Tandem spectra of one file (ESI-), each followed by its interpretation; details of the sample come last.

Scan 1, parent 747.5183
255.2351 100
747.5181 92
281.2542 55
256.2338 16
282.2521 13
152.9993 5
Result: Composition C40H76O10P-; not identified further. A better scan would help confirm this. Eluted at 247 s. Energy setting: 20.

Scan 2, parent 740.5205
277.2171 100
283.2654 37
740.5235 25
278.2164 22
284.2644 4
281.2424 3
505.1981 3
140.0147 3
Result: A weak lead: PE 36:3, C41H76NO8P, [M-H]-. (p = 0.50). Eluted at 264 s. Energy setting: 20.
Fragment ions: m/z 740.5235 C41H75NO8P- (precursor); m/z 283.2654 C18H35O2-; m/z 277.2171 C18H29O2-

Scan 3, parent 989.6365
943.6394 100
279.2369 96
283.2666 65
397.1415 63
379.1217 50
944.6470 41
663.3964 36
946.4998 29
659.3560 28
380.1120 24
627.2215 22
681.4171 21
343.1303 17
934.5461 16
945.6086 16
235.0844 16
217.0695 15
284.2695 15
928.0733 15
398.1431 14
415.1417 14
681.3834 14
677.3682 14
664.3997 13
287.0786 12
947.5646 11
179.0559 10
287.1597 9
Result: Best ion formula, uncertain: C52H94O15P-. Eluted at 269 s. Energy setting: 20.

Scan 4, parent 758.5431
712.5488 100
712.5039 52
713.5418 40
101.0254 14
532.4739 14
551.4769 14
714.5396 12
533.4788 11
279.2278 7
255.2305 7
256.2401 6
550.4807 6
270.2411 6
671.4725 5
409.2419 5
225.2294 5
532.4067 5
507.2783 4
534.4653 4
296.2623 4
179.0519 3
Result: Best ion formula, uncertain: C41H76NO11-. Likely class: Sphingolipids. (p = 0.88). Eluted at 231 s. Energy setting: 20.
Fragment ions: m/z 713.5418 C40H75NO9-•; m/z 712.5039 C39H70NO10- (C2H6O lost); m/z 671.4725 C37H67O10- (C4H9NO lost); m/z 550.4807 C34H64NO4-; m/z 533.4788 C31H65O6-; m/z 532.4739 C34H62NO3-; m/z 507.2783 C24H43O11-; m/z 101.0254 C4H5O3-

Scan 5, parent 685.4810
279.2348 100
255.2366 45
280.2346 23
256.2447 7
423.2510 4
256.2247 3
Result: Composition C38H70O8P-; not identified further. A better scan would help confirm this. Eluted at 246 s. Energy setting: 20.

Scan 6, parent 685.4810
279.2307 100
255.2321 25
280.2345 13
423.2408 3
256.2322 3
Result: Composition C38H70O8P-; not identified further. A better scan would help confirm this. Eluted at 244 s. Energy setting: 20.

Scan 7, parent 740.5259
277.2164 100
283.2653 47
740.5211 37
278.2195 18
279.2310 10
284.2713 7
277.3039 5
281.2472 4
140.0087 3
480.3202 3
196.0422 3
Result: A weak lead: PE 36:3, C41H76NO8P, [M-H]-. (p = 0.50). Eluted at 263 s. Energy setting: 20.
Fragment ions: m/z 740.5211 C41H75NO8P- (precursor); m/z 283.2653 C18H35O2-; m/z 277.2164 C18H29O2-

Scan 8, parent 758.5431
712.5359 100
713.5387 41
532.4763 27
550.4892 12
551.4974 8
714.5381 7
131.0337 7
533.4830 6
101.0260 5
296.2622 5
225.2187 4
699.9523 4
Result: Composition C41H76NO11-; not identified further. A better scan would help confirm this. (p = 0.97). Eluted at 230 s. Energy setting: 20.
Fragment ions: m/z 712.5359 C40H74NO9- (CH2O2 lost); m/z 532.4763 C34H62NO3-

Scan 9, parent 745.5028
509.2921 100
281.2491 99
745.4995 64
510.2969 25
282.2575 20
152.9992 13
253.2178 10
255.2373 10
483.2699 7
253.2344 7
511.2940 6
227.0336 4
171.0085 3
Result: Composition C40H74O10P-; not identified further. Likely class: Glycerophospholipids. (p = 1.00). Eluted at 239 s. Energy setting: 20.
Fragment ions: m/z 745.4995 C40H74O10P- (precursor); m/z 483.2699 C22H44O9P-; m/z 281.2491 C18H33O2-; m/z 253.2178 C16H29O2-

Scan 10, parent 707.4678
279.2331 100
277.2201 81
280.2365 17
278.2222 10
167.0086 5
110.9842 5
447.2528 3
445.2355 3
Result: Composition C40H68O8P-; not identified further. A better scan would help confirm this. Eluted at 222 s. Energy setting: 20.

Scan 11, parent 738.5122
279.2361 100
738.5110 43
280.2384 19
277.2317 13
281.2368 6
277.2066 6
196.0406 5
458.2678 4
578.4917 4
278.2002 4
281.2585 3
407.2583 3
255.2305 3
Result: Best ion formula, uncertain: C41H73NO8P-. A better scan would help confirm this. Some main peaks are unassigned, so the spectrum may be mixed. Eluted at 247 s. Energy setting: 20.

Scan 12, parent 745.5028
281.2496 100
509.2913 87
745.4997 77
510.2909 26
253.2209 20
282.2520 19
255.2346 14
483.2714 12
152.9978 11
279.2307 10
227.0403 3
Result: Likely formula C40H75O10P ([M-H]-, ion C40H74O10P-). Likely class: Glycerophospholipids. A better scan would help confirm this. (p = 0.92). Eluted at 239 s. Energy setting: 20.
Fragment ions: m/z 745.4997 C40H74O10P- (precursor); m/z 509.2913 C24H46O9P-; m/z 483.2714 C22H44O9P-; m/z 281.2496 C18H33O2-

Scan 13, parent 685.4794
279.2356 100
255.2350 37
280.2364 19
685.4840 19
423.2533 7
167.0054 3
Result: Composition C38H70O8P-; not identified further. A better scan would help confirm this. Eluted at 243 s. Energy setting: 20.

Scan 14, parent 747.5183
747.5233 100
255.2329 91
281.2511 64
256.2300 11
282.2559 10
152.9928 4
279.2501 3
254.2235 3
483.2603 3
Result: Likely formula C40H77O10P ([M-H]-, ion C40H76O10P-). Likely class: Glycerophospholipids. A better scan would help confirm this. (p = 0.93). Eluted at 247 s. Energy setting: 20.
Fragment ions: m/z 747.5233 C40H76O10P- (precursor); m/z 255.2329 C16H31O2-

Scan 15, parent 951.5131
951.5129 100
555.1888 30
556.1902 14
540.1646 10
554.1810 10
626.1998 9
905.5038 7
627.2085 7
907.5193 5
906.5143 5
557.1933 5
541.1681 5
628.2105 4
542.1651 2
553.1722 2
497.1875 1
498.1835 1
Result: Mass differences fit CO2 to 907.5193, CH2O2 to 905.5038. Eluted at 274 s. Energy setting: 20.

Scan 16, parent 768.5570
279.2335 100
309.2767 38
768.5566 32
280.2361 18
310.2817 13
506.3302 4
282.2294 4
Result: Likely formula C43H80NO8P ([M-H]-, ion C43H79NO8P-). Likely class: Glycerophospholipids. A better scan would help confirm this. (p = 0.92). Eluted at 281 s. Energy setting: 20.
Fragment ions: m/z 768.5566 C43H79NO8P- (precursor); m/z 279.2335 C18H31O2-

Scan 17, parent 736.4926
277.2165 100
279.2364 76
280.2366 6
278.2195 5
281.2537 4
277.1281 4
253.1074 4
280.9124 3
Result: Likely formula C41H72NO8P ([M-H]-, ion C41H71NO8P-). Likely class: Glycerophospholipids. A better scan would help confirm this. (p = 0.91). Eluted at 234 s. Energy setting: 20.
Fragment ions: m/z 277.2165 C18H29O2-

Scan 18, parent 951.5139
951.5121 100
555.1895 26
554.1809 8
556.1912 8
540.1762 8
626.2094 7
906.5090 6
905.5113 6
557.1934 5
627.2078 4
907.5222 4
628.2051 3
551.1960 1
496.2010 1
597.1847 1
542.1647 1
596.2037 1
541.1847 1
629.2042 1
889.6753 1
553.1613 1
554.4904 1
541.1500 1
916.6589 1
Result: Mass differences fit CO2 to 907.5222, CH2O2 to 905.5113. Eluted at 275 s. Energy setting: 20.

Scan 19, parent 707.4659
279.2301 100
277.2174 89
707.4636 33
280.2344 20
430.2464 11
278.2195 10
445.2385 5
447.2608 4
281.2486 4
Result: Composition C40H68O8P-; not identified further. A better scan would help confirm this. Eluted at 223 s. Energy setting: 20.

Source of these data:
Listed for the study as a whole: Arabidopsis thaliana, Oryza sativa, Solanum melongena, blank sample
Mass spectrometer: Waters XEVO-G2QTOF
Dataset: A lipidome atlas in MS-DIAL 4 (Plants study)
